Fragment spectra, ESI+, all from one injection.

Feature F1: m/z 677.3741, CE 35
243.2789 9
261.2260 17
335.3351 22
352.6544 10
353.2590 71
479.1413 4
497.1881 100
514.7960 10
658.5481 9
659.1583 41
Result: Ion formula probably C33H57O14+. This scan alone may not settle the call. Much of the strong signal is not assigned to this ion. Observed at 2185 s.

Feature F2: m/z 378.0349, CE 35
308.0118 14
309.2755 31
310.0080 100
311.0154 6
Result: Reads as inorganic or metal-containing ion. This scan alone may not settle the call. Confidence 0.78. Observed at 2181 s.

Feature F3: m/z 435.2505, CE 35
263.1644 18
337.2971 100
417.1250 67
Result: Ion formula probably C21H40O7P+. This scan alone may not settle the call. Much of the strong signal is not assigned to this ion. Observed at 2159 s.

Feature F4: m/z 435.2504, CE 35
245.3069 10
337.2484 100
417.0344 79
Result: A weak lead: LPA 18:2, C21H39O7P, [M+H]+. This scan alone may not settle the call. Confidence 0.66. Observed at 2157 s.
Peaks:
- 337.2484 C17H38O4P+ loss of C4H2O3

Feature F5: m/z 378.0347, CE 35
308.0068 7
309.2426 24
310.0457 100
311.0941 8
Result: Reads as inorganic or metal-containing ion. This scan alone may not settle the call. Confidence 0.78. Observed at 2176 s.

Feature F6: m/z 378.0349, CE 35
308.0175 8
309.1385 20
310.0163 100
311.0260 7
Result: Reads as inorganic or metal-containing ion. This scan alone may not settle the call. Confidence 0.78. Observed at 2164 s.

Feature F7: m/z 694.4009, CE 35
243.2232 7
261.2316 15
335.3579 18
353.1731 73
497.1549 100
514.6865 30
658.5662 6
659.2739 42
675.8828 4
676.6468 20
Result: Ion formula probably C33H60NO14+. Another ion of the same compound would help confirm this. Much of the strong signal is not assigned to this ion. Observed at 2183 s.

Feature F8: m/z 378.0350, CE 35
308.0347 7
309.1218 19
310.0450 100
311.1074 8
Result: Reads as inorganic or metal-containing ion. This scan alone may not settle the call. Confidence 0.78. Observed at 2183 s.

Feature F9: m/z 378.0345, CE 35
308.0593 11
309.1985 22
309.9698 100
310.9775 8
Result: Reads as inorganic or metal-containing ion. Confidence 0.80. Observed at 2180 s.

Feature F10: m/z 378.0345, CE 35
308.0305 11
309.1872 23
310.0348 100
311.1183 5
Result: Reads as inorganic or metal-containing ion. This scan alone may not settle the call. Confidence 0.78. Observed at 2160 s.

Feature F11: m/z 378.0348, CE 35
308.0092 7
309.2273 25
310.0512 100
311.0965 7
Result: Reads as inorganic or metal-containing ion. This scan alone may not settle the call. Confidence 0.78. Observed at 2187 s.

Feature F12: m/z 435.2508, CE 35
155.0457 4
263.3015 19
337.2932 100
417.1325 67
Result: Ion formula probably C21H40O7P+. This scan alone may not settle the call. Much of the strong signal is not assigned to this ion. Observed at 2164 s.

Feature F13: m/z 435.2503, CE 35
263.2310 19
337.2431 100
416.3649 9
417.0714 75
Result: Ion formula probably C21H40O7P+. This scan alone may not settle the call. Much of the strong signal is not assigned to this ion. Observed at 2161 s.

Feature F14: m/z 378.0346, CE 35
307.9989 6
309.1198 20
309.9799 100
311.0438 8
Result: Reads as inorganic or metal-containing ion. This scan alone may not settle the call. Confidence 0.78. Observed at 2174 s.

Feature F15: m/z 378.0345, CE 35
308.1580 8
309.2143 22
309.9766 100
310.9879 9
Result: Reads as inorganic or metal-containing ion. This scan alone may not settle the call. Confidence 0.78. Observed at 2166 s.

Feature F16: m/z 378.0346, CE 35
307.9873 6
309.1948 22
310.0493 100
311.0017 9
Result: Reads as inorganic or metal-containing ion. This scan alone may not settle the call. Confidence 0.78. Observed at 2178 s.

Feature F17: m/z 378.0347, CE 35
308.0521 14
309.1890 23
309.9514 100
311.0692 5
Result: Reads as inorganic or metal-containing ion. This scan alone may not settle the call. Confidence 0.78. Observed at 2172 s.

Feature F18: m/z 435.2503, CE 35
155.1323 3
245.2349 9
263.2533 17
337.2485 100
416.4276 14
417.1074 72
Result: Ion formula probably C21H40O7P+. This scan alone may not settle the call. Much of the strong signal is not assigned to this ion. Observed at 2162 s.

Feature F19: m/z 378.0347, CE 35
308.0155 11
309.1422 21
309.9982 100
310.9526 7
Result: Reads as inorganic or metal-containing ion. This scan alone may not settle the call. Confidence 0.78. Observed at 2158 s.

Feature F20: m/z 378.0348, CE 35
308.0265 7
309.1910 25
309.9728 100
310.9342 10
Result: Reads as inorganic or metal-containing ion. Confidence 0.80. Observed at 2170 s.

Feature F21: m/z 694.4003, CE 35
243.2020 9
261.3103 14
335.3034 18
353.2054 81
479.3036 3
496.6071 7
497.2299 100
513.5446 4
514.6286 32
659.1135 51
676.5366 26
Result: Ion formula probably C33H60NO14+. Another ion of the same compound would help confirm this. Much of the strong signal is not assigned to this ion. Observed at 2187 s.

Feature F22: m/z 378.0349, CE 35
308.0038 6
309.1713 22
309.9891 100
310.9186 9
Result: Reads as inorganic or metal-containing ion. This scan alone may not settle the call. Confidence 0.78. Observed at 2168 s.

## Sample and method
Listed for the study as a whole: Jatropha curcas, blank sample
Acquired on: LTQ-Orbitrap XL (Thermo Fisher Scientific)
This injection: tissue: fruit; organism: Jatropha curcas; isolate: KDRI2022_SE15_JC0002
Title: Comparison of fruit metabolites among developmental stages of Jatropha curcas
